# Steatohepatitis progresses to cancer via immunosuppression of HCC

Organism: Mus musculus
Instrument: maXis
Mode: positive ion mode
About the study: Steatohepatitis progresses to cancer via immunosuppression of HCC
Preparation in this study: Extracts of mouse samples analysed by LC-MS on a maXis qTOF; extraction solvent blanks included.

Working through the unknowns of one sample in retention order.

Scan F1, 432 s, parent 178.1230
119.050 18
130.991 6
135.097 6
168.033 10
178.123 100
Ion formula C11H16NO+; adduct and structure open.

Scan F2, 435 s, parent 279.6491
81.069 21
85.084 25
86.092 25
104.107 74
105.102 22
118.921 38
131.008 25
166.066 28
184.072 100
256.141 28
No confident formula. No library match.

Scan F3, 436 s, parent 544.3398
104.107 30 C5H14NO+
125.001 9 C2H6O4P+
184.074 92 C5H15NO4P+
185.076 6
258.114 3
483.244 10
484.259 3
526.337 3
542.322 17
544.340 100 C28H51NO7P+ (precursor)
Probably LPC 20:4, C28H50NO7P, as [M+H]+.

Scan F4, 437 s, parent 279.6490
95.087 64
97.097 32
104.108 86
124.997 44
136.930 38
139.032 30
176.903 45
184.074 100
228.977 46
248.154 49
No confident formula. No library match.

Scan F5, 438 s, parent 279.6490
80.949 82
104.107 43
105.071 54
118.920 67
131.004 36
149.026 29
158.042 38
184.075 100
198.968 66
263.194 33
No confident formula. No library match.

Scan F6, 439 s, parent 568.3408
104.106 39 C5H14NO+
155.011 8 C3H8O5P+
184.074 44 C5H15NO4P+
313.277 52 C22H35N+•
335.080 6
507.248 13
526.498 6
555.299 7
566.320 29
568.339 100 C30H51NO7P+ (precursor)
A weak lead: LPC 22:6, C30H50NO7P, [M+H]+.

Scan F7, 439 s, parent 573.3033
155.013 5
173.025 3
313.275 100 C19H37O3+
314.281 13
393.241 5 C19H38O6P+
526.506 6
537.279 8
555.290 13
556.295 5
573.307 5 C25H50O12P+ (precursor)
A weak lead: LPI 16:0, C25H49O12P, [M+H]+. A better scan would help confirm this.

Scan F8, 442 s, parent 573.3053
155.009 7
184.076 24
313.275 100 C19H37O3+
314.282 18
315.279 7
335.075 8 C9H20O11P+
555.294 17 C25H48O11P+ (loss of H2O)
570.268 6
570.353 15
571.361 10
A weak lead: LPI 16:0, C25H49O12P, [M+H]+. A better scan would help confirm this.

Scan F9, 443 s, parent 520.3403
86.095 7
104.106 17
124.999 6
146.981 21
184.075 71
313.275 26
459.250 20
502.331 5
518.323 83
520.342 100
Ion formula C26H51NO7P+; adduct and structure open.

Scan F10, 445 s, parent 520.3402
86.095 14
104.107 49 C5H14NO+
125.002 17
146.983 34
184.074 100 C5H15NO4P+
313.275 54 C19H37O3+
337.276 11 C21H37O3+
459.249 40
518.323 96
520.342 80 C26H51NO7P+ (precursor)
Ion C26H51NO7P+, likely [M+H]+ of C26H50NO7P; structure open. Class: Glycerophospholipids.

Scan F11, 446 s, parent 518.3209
104.105 11
146.982 33 C2H5NaO4P+
184.074 24
239.243 5
313.276 25
337.270 8 C19H38NaO3+
388.354 5
459.247 38 C21H41NaO7P+ (loss of C3H9N)
460.243 5 C20H40NNaO7P+ (loss of C4H10)
518.323 100 C24H50NNaO7P+ (precursor)
A weak lead: LPC 16:0, C24H50NO7P, [M+Na]+.

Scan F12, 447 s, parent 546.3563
124.999 4
173.021 2
184.075 100 C5H15NO4P+
185.077 7
207.999 3
546.356 54 C28H53NO7P+ (precursor)
Probably LPC 20:3, C28H52NO7P, as [M+H]+.

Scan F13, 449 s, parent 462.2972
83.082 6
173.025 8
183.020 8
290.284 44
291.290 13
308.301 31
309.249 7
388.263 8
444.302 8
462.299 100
Best ion formula, uncertain: C23H45NO6P+.

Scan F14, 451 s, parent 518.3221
86.095 4
104.106 31 C5H14NO+
146.982 8 C2H5NaO4P+
313.274 7 C19H37O3+
459.249 54 C21H41NaO7P+ (loss of C3H9N)
460.251 11
515.315 16
515.817 10
516.318 3
518.322 100 C24H50NNaO7P+ (precursor)
A weak lead: LPC 16:0, C24H50NO7P, [M+Na]+.

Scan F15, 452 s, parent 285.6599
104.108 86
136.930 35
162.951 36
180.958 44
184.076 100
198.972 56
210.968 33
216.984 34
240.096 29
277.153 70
No confident formula. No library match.

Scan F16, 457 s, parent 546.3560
86.096 4 C5H12N+
104.106 32 C5H14NO+
125.001 6 C2H6O4P+
146.982 9
184.076 90 C12H10NO+
339.291 13 C21H39O3+
485.266 9
528.358 4
544.339 21
546.357 100 C28H53NO7P+ (precursor)
Probably LPC 20:3, C28H52NO7P, as [M+H]+.

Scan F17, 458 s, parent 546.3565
86.096 6 C5H12N+
104.106 13 C5H14NO+
125.000 7 C2H6O4P+
146.982 10
184.074 74 C5H15NO4P+
339.292 8 C21H39O3+
485.271 8
528.359 5
544.335 24
546.356 100 C28H53NO7P+ (precursor)
Ion C28H53NO7P+, likely [M+H]+ of C28H52NO7P; structure open. Class: Glycerophospholipids.

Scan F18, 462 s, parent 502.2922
195.003 10 C3H9NaO6P+
339.291 17 C21H39O3+
361.276 7
441.241 18 C21H39NaO6P+ (loss of C2H7NO)
459.250 62 C21H41NaO7P+ (loss of C2H5N)
460.252 21
475.216 16
499.284 11
499.780 10
502.292 100 C23H46NNaO7P+ (precursor)
Ion C23H46NNaO7P+, likely [M+Na]+ of C23H46NO7P; structure open. Class: Glycerophospholipids.

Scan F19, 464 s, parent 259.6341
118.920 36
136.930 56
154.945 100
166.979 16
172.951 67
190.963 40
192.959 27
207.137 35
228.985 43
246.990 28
Reads as inorganic or metal-containing ion.

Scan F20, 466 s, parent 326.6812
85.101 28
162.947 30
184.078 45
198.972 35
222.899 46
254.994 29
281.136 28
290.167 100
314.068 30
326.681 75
By mass alone: 85.101 C6H13+. No confident formula. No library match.

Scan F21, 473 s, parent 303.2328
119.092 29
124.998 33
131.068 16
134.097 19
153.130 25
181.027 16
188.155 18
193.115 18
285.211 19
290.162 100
Ion formula C20H31O2+; adduct and structure open. A better scan would help confirm this. Much of the strong signal is not assigned to this ion.

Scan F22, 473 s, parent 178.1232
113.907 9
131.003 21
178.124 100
Best ion formula, uncertain: C11H16NO+. A better scan would help confirm this.

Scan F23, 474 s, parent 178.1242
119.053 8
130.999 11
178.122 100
Best ion formula, uncertain: C11H16NO+. A better scan would help confirm this.

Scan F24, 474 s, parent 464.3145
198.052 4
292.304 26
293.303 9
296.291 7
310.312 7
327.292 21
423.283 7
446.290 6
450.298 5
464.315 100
Ion formula C23H47NO6P+; adduct and structure open. A better scan would help confirm this.

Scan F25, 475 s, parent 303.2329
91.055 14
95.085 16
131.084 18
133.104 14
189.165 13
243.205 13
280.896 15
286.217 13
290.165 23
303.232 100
Ion formula C20H31O2+; adduct and structure open.

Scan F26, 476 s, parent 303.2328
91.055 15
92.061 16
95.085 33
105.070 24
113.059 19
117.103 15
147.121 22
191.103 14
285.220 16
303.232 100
Ion formula C20H31O2+; adduct and structure open.

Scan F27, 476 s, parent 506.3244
104.107 17 C5H14NO+
184.075 57 C5H15NO4P+
313.275 30 C19H37O3+
339.295 10 C24H37N+•
365.252 14
365.306 100 C23H41O3+
366.312 35
367.307 19
492.358 11
506.329 33 C25H49NO7P+ (precursor)
Best ion formula, uncertain: C25H49NO7P+. Class: Glycerophospholipids.

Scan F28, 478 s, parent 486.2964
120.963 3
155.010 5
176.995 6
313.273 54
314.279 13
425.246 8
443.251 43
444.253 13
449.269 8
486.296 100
Probably LPE O-18:2, C23H46NO6P, as [M+Na]+.

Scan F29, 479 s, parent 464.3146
155.011 2 C3H8O5P+
173.022 3 C3H10O6P+
198.054 2
292.302 20 C20H38N+
293.305 4
310.313 7 C20H40NO+
311.316 1
390.278 2 C20H41NO4P+ (loss of C3H6O2)
446.303 5 C23H45NO5P+ (loss of H2O)
464.315 100 C23H47NO6P+ (precursor)
A weak lead: LPE O-18:2, C23H46NO6P, [M+H]+.

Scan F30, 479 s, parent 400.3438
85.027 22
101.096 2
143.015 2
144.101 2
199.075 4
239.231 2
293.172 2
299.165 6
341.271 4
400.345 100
Ion formula C23H46NO4+; adduct and structure open.

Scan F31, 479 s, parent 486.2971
98.983 3
176.993 11 C3H7NaO5P+
313.276 45 C19H37O3+
314.280 16
425.240 6
443.252 34 C21H41NaO6P+ (loss of C2H5N)
444.266 12
449.243 4
468.284 5 C23H44NNaO5P+ (loss of H2O)
486.298 100 C23H46NNaO6P+ (precursor)
A weak lead: LPE O-18:2, C23H46NO6P, [M+Na]+. A better scan would help confirm this.

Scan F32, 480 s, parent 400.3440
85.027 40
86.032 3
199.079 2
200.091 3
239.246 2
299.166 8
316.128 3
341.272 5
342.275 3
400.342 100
Ion formula C23H46NO4+; adduct and structure open. A better scan would help confirm this.

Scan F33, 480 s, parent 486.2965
155.011 4
176.993 8 C3H7NaO5P+
313.277 30 C22H35N+•
314.279 8
367.178 4
443.255 36 C21H41NaO6P+ (loss of C2H5N)
444.255 12
445.258 4
459.225 4
486.296 100 C23H46NNaO6P+ (precursor)
A weak lead: LPE O-18:2, C23H46NO6P, [M+Na]+.

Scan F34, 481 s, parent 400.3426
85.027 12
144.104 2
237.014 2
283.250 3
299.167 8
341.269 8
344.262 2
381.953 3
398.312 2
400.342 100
Ion formula C23H46NO4+; adduct and structure open.
